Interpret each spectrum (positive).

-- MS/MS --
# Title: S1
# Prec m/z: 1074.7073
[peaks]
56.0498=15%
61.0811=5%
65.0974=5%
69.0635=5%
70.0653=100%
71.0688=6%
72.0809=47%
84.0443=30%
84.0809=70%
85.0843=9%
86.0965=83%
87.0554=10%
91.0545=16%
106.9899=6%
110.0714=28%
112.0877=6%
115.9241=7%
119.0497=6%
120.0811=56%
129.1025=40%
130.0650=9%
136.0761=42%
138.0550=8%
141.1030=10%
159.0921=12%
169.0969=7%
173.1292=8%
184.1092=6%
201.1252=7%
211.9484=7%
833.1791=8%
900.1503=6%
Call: Small ions: 136.0761 C8H10NO+, 129.1025 C6H13N2O+, 120.0811 C8H10N+, 86.0965 C5H12N+, 84.0809 C5H10N+, 84.0443 C4H6NO+, 72.0809 C4H10N+, 70.0653 C4H8N+. Possible markers: 136.0761 (tyrosine immonium), 120.0811 (phenylalanine immonium), 86.0965 (leucine or isoleucine immonium). No formula scored well. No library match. Retention 6.1 min.

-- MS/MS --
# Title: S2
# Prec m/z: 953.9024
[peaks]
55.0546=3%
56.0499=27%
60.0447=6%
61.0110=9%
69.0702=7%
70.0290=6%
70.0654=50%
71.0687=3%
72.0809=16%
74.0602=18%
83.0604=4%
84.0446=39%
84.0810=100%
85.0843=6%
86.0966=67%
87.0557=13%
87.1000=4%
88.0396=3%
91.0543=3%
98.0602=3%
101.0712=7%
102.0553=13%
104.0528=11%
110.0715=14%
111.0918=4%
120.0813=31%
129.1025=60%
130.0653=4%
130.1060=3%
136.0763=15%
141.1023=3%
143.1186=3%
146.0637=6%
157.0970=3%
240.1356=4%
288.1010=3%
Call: Small ions: 129.1025 C6H13N2O+, 120.0813 C8H10N+, 86.0966 C5H12N+, 84.0810 C5H10N+, 84.0446 C4H6NO+, 74.0602 C3H8NO+, 70.0654 C4H8N+, 56.0499 C3H6N+. Possible markers: 120.0813 (phenylalanine immonium), 86.0966 (leucine or isoleucine immonium), 84.0810 (lysine or pipecolate immonium). No formula scored well. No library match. Retention 6.3 min.

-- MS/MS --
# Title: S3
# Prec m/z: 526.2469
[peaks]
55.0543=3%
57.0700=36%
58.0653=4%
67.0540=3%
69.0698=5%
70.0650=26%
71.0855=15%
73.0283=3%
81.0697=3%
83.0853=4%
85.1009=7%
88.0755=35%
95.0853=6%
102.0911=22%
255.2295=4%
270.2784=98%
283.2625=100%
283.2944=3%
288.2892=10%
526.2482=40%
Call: Small ions: 102.0911 C5H12NO+, 95.0853 C7H11+, 88.0755 C4H10NO+, 85.1009 C6H13+, 71.0855 C5H11+, 70.0650 C4H8N+, 69.0698 C5H9+, 57.0700 C4H9+. Possible markers: 70.0650 (proline immonium). No formula scored well. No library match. Retention 8.2 min.

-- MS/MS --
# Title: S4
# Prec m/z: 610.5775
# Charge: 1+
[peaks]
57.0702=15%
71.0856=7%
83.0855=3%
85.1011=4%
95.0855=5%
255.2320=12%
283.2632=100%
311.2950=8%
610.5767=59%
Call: Composition C38H76NO4+; not identified further. Confidence 1.00. Retention 8.5 min.
Chance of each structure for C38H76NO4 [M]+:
bis(2-hexadecanoyloxyethyl)-dimethylazanium, CCCCCCCCCCCCCCCC(=O)OCC[N+](C)(C)CCOC(=O)CCCCCCCCCCCCCCC (0.30)
something else (0.70)

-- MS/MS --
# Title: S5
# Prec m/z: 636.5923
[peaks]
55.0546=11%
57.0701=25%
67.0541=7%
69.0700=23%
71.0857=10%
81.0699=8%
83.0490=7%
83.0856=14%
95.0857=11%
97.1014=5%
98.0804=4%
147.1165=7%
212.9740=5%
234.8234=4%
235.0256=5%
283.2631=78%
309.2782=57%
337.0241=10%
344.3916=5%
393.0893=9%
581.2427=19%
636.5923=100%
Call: Fragment formulas: 283.2631 C18H35O2+, 69.0700 C5H9+, 57.0701 C4H9+. C40H78NO4+; most likely C40H78NO4 as [M]+. No structure assigned. Likely class: Fatty Acyls. Confidence 0.74. Retention 8.5 min.
Chance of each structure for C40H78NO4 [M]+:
CCCCCCCCC=CCCCCCCCC(=O)OCC[N+](C)(C)CCOC(=O)CCCCCCCCCCCCCCC (in silico) (0.17)
bis(2-hexadecanoyloxyethyl)-methyl-prop-2-enylazanium, C=CC[N+](C)(CCOC(=O)CCCCCCCCCCCCCCC)CCOC(=O)CCCCCCCCCCCCCCC (0.07)
something else (0.76)

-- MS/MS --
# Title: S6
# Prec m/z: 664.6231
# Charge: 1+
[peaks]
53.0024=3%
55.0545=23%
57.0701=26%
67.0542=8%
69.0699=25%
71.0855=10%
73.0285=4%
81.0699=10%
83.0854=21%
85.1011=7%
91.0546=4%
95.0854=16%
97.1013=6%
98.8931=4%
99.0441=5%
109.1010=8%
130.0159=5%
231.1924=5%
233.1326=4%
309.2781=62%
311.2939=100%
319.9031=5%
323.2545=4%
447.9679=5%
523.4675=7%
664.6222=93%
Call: C42H82NO4+; most likely C42H82NO4 as [M]+. No structure assigned. Retention 8.6 min.

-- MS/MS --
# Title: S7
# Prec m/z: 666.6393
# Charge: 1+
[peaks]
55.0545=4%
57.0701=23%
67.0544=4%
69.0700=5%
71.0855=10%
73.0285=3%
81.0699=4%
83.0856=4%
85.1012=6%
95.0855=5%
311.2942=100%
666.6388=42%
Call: Main product ions: 311.2942 C20H39O2+, 71.0855 C5H11+, 57.0701 C4H9+. Tentatively dimethylbis[2-(octadecanoyloxy)ethyl]azanium, CCCCCCCCCCCCCCCCCC(=O)OCC[N+](C)(C)CCOC(=O)CCCCCCCCCCCCCCCCC or a related isomer (C42H84NO4, [M]+). Likely class: Fatty Acyls. Confidence 0.59. Retention 8.7 min.
Chance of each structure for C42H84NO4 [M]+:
dimethylbis[2-(octadecanoyloxy)ethyl]azanium, CCCCCCCCCCCCCCCCCC(=O)OCC[N+](C)(C)CCOC(=O)CCCCCCCCCCCCCCCCC (0.59)
something else (0.41)

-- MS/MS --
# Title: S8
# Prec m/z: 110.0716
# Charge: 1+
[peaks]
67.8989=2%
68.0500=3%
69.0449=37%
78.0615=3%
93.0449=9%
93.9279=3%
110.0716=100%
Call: Mass differences fit NH3 to 93.0449. Composition C5H8N3+; not identified further. A better scan would help confirm this. Confidence 0.98. Retention 9.8 min.

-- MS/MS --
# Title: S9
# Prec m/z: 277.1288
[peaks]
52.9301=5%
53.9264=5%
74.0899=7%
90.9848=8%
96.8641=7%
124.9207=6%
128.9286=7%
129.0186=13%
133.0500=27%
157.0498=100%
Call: Likely Triethyl citrate, CCOC(=O)CC(O)(CC(=O)OCC)C(=O)OCC (C12H20O7, [M+H]+). Likely class: Carboxylic acids and derivatives. Confidence 0.89. Retention 10.0 min.
Chance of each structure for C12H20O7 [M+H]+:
Triethyl citrate, CCOC(=O)CC(O)(CC(=O)OCC)C(=O)OCC (0.89)
something else (0.11)

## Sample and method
Species: Mus musculus
Instrument: Q Exactive
Study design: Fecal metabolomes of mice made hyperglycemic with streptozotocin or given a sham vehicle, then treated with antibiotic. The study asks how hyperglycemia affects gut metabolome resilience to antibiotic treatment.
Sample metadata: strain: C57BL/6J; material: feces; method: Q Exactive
Dataset: Hyperglycemic Gut Antibiotic Resilience
